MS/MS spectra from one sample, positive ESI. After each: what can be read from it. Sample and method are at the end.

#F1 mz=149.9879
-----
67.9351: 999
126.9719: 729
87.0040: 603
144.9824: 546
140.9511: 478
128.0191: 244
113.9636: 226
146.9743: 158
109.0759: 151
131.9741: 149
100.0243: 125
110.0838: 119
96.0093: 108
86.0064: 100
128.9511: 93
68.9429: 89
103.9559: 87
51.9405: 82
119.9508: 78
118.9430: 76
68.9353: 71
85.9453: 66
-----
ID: Likely inorganic or metal-containing ion. It comes off at 12.9 min.

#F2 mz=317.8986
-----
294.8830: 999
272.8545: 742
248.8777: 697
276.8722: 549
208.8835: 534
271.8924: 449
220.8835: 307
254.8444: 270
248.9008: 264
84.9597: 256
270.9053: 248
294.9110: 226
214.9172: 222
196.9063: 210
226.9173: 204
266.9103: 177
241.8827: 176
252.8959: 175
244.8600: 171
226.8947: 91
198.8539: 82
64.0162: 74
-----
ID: Likely inorganic or metal-containing ion. It comes off at 12.9 min.

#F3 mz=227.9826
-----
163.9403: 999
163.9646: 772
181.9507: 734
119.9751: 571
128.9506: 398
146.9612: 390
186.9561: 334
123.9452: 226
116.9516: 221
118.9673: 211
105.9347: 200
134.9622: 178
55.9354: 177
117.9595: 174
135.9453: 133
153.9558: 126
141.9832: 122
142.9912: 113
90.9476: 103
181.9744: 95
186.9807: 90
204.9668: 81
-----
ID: Likely inorganic or metal-containing ion. It comes off at 12.9 min.

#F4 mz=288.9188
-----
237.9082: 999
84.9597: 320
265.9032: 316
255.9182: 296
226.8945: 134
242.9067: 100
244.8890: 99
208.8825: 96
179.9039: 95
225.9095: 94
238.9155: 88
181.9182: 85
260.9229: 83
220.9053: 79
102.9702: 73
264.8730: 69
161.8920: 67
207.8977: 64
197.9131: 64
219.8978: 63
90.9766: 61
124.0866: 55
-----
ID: Likely inorganic or metal-containing ion. It comes off at 12.9 min.

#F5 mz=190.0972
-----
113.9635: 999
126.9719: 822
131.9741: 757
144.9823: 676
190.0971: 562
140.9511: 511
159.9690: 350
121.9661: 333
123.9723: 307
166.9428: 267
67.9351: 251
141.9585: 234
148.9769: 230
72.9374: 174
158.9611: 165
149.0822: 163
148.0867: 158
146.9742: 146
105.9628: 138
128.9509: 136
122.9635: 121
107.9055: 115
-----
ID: Likely inorganic or metal-containing ion. It comes off at 12.9 min.

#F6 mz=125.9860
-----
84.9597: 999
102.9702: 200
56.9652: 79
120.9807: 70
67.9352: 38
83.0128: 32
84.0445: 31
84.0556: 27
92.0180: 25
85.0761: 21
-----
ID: Reads as calcium adduct ion (CaC3H4NO2+). It comes off at 12.9 min.

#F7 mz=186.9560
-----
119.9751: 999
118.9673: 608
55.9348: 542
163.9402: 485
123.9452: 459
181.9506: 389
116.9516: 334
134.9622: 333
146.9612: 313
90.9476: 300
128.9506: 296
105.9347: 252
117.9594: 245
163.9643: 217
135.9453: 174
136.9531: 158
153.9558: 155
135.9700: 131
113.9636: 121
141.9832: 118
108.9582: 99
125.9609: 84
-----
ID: Likely inorganic or metal-containing ion. It comes off at 12.9 min.

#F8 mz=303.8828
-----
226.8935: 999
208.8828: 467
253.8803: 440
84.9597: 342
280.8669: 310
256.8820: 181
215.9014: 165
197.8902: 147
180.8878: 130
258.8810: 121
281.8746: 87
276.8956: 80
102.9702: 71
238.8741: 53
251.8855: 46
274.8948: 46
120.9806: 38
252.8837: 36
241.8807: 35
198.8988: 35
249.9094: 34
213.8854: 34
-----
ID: Likely inorganic or metal-containing ion. It comes off at 12.9 min.

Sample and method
Mass spectrometer: Q Exactive
Study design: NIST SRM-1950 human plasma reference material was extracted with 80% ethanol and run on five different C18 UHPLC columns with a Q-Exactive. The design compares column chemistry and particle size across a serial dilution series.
Run type: blank
Method: Kinetex 1.3 um C18
Project: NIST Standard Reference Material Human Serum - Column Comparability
